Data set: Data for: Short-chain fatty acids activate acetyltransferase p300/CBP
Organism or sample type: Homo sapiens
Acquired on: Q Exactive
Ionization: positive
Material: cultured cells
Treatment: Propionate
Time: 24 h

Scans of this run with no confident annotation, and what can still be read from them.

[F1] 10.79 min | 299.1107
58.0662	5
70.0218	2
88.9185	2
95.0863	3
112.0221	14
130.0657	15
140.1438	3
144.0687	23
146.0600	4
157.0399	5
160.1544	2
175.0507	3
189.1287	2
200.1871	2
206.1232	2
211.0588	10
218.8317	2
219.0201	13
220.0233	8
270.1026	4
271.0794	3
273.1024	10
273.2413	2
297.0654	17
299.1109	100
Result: Ion formula probably C12H20NaO7+. This scan alone may not settle the call.

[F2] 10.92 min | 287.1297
144.0687	36 <C9H8N2+•>
270.1034	71 <C18H12N3+ (NH3 lost)>
271.1100	24
272.1146	4
287.1300	100 <precursor>
Result: Ion formula probably C18H15N4+. (p = 0.67)

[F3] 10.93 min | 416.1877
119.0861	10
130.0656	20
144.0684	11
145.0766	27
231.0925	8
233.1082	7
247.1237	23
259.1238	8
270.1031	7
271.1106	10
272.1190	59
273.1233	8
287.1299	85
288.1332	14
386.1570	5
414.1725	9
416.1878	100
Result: Low-mass fragments fit 145.0766 C9H9N2+, 130.0656 C9H8N+, 119.0861 C9H11+.
